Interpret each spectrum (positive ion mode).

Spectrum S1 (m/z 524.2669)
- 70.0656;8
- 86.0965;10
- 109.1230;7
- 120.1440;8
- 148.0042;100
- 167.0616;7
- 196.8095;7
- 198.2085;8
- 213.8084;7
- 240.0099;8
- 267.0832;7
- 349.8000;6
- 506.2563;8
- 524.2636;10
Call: C25H43NNaO7S+; most likely C25H43NO7S as [M+Na]+. No structure assigned. This ion alone may not settle the call. (p = 0.77). RT = 3.1 min.
Annotated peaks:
m/z 70.0656 C4H8N+
m/z 86.0965 C5H12N+
m/z 148.0042 C2H7NNaO3S+
m/z 506.2563 C25H41NNaO6S+ (loss of H2O)
m/z 524.2636 precursor

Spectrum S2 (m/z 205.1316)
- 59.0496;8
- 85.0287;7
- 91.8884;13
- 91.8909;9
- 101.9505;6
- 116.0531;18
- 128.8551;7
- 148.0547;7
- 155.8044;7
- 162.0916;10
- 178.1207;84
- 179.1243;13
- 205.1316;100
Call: Ion formula C10H18N2NaO+; adduct and structure open. A better scan would help confirm this. (p = 0.93). RT = 3.2 min.
Annotated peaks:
m/z 59.0496 C3H7O+ (loss of C7H11N2Na)
m/z 178.1207 C9H17NNaO+ (loss of HCN)
m/z 205.1316 precursor

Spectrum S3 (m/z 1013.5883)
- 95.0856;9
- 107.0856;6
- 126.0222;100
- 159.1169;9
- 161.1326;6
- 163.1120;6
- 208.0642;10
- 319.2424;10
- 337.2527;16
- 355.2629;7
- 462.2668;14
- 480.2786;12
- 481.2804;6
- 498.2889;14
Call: Small ions: 163.1120 C11H15O+, 161.1326 C12H17+, 159.1169 C12H15+, 107.0856 C8H11+, 95.0856 C7H11+. RT = 3.4 min

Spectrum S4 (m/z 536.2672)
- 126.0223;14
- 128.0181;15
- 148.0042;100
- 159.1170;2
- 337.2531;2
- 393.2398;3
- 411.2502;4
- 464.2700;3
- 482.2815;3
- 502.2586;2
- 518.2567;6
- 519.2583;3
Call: [M+Na]+ of C26H43NO7S; a weak lead is CC(CCC(=O)NCCS(=O)(=O)O)C1CCC2C3C(O)CC4CC(O)CCC4(C)C3CC(=O)C12C or something close to it. Likely class: Steroids and steroid derivatives. (p = 0.59). RT = 3.5 min.
Annotated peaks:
m/z 126.0223 C2H8NO3S+
m/z 148.0042 C2H7NNaO3S+
m/z 518.2567 C26H41NNaO6S+ (loss of H2O)

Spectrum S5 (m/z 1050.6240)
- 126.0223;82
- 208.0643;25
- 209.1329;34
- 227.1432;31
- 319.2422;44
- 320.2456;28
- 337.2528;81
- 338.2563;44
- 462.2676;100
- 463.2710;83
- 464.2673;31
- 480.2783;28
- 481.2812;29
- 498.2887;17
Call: Unknown. RT = 3.7 min

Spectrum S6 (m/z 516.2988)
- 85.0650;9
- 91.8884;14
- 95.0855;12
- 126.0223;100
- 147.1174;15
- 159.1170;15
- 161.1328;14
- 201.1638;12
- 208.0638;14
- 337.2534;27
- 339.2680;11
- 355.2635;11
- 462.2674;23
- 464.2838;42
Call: [M+H]+ of C26H45NO7S; a weak lead is Taurocholic acid, CC(CCC(=O)NCCS(=O)(=O)O)C1CCC2C3C(O)CC4CC(O)CCC4(C)C3CC(O)C12C or something close to it. Likely class: Steroids and steroid derivatives. (p = 0.60). RT = 4.3 min.
Annotated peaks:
m/z 85.0650 C5H9O+
m/z 95.0855 C7H11+
m/z 126.0223 C2H8NO3S+
m/z 147.1174 C11H15+
m/z 159.1170 C12H15+
m/z 161.1328 C12H17+
m/z 201.1638 C15H21+
m/z 208.0638 C7H14NO4S+
m/z 337.2534 C24H33O+ (loss of C2H13NO6S)
m/z 339.2680 C24H35O+ (loss of C2H11NO6S)
m/z 355.2635 C24H35O2+ (loss of C2H11NO5S)
m/z 462.2674 C26H40NO4S+ (loss of 3 H2O)

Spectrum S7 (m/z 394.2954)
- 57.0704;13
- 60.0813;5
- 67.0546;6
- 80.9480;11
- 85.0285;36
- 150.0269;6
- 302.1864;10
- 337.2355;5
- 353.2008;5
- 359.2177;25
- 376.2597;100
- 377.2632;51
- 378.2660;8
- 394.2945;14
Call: Tentative composition C23H40NO4+. RT = 4.6 min

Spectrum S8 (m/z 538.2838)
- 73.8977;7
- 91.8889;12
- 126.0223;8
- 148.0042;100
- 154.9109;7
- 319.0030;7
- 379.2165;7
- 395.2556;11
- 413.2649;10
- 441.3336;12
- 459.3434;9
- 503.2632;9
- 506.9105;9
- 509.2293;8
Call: C26H45NNaO7S+; most likely C26H45NO7S as [M+Na]+. No structure assigned. Likely class: Steroids and steroid derivatives. A better scan would help confirm this. (p = 0.75). RT = 4.6 min.
Annotated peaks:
m/z 126.0223 C2H8NO3S+
m/z 148.0042 C2H7NNaO3S+
m/z 379.2165 C18H35O6S+ (loss of C8H10NNaO)
Ranked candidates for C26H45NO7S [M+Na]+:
Taurocholic acid, CC(CCC(=O)NCCS(=O)(=O)O)C1CCC2C3C(O)CC4CC(O)CCC4(C)C3CC(O)C12C (11%)
taurohyocholic acid, CC(CCC(=O)NCCS(=O)(=O)O)C1CCC2C3C(O)C(O)C4CC(O)CCC4(C)C3CCC12C (4%)
CC(CCC(=O)NCCS(=O)(=O)O)C1CCC2C3CC(O)C4CC(O)CCC4(C)C3CC(O)C12C (4%)
not listed (81%)

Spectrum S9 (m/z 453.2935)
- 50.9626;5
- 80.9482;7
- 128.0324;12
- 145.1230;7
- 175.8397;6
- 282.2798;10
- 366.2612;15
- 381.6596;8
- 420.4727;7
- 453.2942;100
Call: Tentative composition C22H42N2NaO6+. A better scan would help confirm this. (p = 0.73). RT = 5.4 min.
Annotated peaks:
m/z 128.0324 C3H7NNaO3+
m/z 145.1230 C8H17O2+
m/z 282.2798 C18H36NO+ (loss of C4H6NNaO5)
m/z 366.2612 C19H37NNaO4+ (loss of C3H5NO2)
m/z 453.2942 precursor

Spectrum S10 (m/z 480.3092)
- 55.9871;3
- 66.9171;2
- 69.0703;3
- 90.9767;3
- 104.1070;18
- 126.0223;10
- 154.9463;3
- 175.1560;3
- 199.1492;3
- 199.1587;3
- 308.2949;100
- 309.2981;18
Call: [M+H]+ of C23H46NO7P; a weak lead is GP-NAE 18:1, CCCCCCCCC=CCCCCCCCC(=O)NCCOP(=O)(O)OCC(O)CO or something close to it. (p = 0.59). RT = 5.4 min.
Annotated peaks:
m/z 104.1070 C5H14NO+
m/z 308.2949 C20H38NO+ (loss of C3H9O6P)
Ranked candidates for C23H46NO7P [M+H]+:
GP-NAE 18:1, CCCCCCCCC=CCCCCCCCC(=O)NCCOP(=O)(O)OCC(O)CO (59%)
not listed (41%)

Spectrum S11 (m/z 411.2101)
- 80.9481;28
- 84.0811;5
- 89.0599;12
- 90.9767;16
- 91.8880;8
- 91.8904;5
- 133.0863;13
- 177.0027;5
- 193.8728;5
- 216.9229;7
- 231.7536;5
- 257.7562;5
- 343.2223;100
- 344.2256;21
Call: Small ions: 133.0863 C6H13O3+, 89.0599 C4H9O2+, 84.0811 C5H10N+. RT = 5.5 min

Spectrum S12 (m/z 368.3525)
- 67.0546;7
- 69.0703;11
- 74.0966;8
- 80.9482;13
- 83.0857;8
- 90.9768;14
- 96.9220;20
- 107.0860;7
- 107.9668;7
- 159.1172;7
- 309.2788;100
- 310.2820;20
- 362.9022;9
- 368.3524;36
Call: Tentative composition C23H46NO2+. (p = 0.80). RT = 5.6 min.
Annotated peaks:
m/z 67.0546 C5H7+
m/z 69.0703 C5H9+
m/z 74.0966 C4H12N+
m/z 83.0857 C6H11+
m/z 107.0860 C8H11+
m/z 159.1172 C12H15+
m/z 309.2788 C20H37O2+ (loss of C3H9N)
m/z 368.3524 precursor

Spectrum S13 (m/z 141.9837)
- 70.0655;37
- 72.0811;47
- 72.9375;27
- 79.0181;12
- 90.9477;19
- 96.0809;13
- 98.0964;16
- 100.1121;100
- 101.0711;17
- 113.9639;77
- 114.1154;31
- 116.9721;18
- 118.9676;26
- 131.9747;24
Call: Small ions: 79.0181 C5H3O+. RT = 6.0 min

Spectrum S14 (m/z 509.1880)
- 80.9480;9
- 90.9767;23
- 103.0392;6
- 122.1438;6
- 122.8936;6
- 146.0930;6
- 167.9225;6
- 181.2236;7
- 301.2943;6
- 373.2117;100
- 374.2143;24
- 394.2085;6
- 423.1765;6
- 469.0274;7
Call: Small ions: 146.0930 C5H12N3O2+, 103.0392 C4H7O3+. RT = 6.5 min

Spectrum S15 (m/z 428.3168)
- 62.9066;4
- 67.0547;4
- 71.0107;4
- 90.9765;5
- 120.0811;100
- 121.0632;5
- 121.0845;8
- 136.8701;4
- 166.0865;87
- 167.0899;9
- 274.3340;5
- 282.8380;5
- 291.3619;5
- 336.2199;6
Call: C27H42NO3+; most likely C27H41NO3 as [M+H]+. No structure assigned. Likely class: Carboxylic acids and derivatives. A better scan would help confirm this. (p = 0.89). RT = 6.6 min.
Annotated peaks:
m/z 67.0547 C5H7+
m/z 120.0811 C8H10N+
m/z 166.0865 C9H12NO2+

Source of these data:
Sample origin: Mus musculus
Acquired on: Q Exactive
Study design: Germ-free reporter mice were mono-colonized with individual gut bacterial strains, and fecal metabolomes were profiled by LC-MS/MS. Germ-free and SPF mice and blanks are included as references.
Treatment: mono-colonized with Parabacteroides merdae
Material: feces
Data set: Mono-Colonized GF Reporter Mice
Keywords: Germ-free, Mouse
